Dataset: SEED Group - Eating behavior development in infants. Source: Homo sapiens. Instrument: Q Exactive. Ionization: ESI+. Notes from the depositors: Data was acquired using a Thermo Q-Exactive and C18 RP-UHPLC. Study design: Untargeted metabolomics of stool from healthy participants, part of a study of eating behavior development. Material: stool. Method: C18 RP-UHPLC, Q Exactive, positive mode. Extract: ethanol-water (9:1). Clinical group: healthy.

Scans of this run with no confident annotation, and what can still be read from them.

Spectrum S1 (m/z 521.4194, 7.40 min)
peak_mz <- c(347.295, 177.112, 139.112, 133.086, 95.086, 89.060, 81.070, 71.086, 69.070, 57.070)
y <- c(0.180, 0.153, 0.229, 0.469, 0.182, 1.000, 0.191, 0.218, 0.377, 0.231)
ann <- c("C23H39O2+", NA, "C9H15O+", NA, "C7H11+", NA, "C6H9+", "C5H11+", "C5H9+", "C4H9+")
ID: Composition C32H57O5+; not identified further. A better scan would help confirm this. Estimated probability 0.91.

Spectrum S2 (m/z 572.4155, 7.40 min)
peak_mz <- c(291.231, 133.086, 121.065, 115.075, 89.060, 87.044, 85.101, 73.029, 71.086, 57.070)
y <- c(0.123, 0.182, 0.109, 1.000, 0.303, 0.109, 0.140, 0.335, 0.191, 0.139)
ann <- c("C19H31O2+", NA, "C8H9O+", "C6H11O2+", NA, "C4H7O2+", "C6H13+", "C3H5O2+", "C5H11+", "C4H9+")
ID: C31H58NO8+; most likely C31H54O8 as [M+NH4]+. No structure assigned. Estimated probability 0.80.
Structure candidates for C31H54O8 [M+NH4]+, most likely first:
CCCCCCCCCc1ccc(OCCOCCOCCOCCOCCOCCOC(=O)CCC)cc1: 0.20
C=COCCOCCOCCOCCOCCOCCOCCOc1ccc(CCCCCCCCC)cc1: 0.07
something else: 0.73

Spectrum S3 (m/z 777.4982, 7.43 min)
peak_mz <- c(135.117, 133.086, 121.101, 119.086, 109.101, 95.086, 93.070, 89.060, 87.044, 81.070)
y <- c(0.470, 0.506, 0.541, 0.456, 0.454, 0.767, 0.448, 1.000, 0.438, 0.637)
ann <- c("C10H15+", NA, "C9H13+", "C9H11+", "C8H13+", "C7H11+", "C7H9+", "C4H9O2+", "C4H7O2+", "C6H9+")
ID: C38H74NaO14+; most likely C38H74O14 as [M+Na]+. No structure assigned. This ion alone may not settle the call. Estimated probability 0.70.

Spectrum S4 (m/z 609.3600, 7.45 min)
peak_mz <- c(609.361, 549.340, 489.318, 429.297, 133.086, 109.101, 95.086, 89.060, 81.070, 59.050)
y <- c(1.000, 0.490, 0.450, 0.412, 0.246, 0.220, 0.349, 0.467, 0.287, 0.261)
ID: Neutral losses: C2H4O2 to 549.340, C6H12O6 to 429.297. Fragments with one fitting formula: 109.101 C8H13+, 95.086 C7H11+, 89.060 C4H9O2+, 81.070 C6H9+, 59.050 C3H7O+. Often a marker: 89.060 (polyethylene glycol unit); isomers are possible. Tentative formulas, best first: C31H54NaO10+ 0.26.

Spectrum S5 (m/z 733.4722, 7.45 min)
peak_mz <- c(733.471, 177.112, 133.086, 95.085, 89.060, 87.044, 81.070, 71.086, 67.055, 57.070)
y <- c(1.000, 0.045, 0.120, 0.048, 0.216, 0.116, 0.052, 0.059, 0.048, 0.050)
ann <- c("precursor", "C8H17O4+", NA, "C7H11+", "C4H9O2+", "C4H7O2+", "C6H9+", "C5H11+", "C5H7+", "C4H9+")
ID: C36H70NaO13+; most likely C36H70O13 as [M+Na]+. No structure assigned. This ion alone may not settle the call. Estimated probability 0.73.

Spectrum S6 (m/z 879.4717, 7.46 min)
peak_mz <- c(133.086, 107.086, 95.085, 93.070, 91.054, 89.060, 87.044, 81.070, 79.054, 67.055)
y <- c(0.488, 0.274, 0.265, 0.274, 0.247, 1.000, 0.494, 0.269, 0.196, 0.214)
ann <- c(NA, "C8H11+", "C7H11+", "C7H9+", "C7H7+", "C4H9O2+", "C4H7O2+", "C6H9+", "C6H7+", "C5H7+")
ID: Best ion formula, uncertain: C44H72NaO16+. This ion alone may not settle the call. Estimated probability 0.58.

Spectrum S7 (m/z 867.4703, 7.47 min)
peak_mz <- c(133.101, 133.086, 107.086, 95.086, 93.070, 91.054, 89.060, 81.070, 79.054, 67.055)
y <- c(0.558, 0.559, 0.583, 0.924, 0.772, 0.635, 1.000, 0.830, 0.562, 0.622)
ann <- c(NA, NA, "C8H11+", "C7H11+", "C7H9+", "C7H7+", "C4H9O2+", "C6H9+", "C6H7+", "C5H7+")
ID: C43H72NaO16+; most likely C43H72O16 as [M+Na]+. No structure assigned. This ion alone may not settle the call. Estimated probability 0.70.

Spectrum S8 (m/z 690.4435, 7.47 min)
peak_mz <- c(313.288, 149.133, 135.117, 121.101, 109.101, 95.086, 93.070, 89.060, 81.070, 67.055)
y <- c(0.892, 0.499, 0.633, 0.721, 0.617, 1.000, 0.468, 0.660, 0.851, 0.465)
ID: Fragments with one fitting formula: 149.133 C11H17+, 135.117 C10H15+, 121.101 C9H13+, 109.101 C8H13+, 95.086 C7H11+, 93.070 C7H9+, 89.060 C4H9O2+, 81.070 C6H9+, 67.055 C5H7+. Often a marker: 89.060 (polyethylene glycol unit); isomers are possible. Tentative formulas, best first: C35H64NO12+ 0.16.
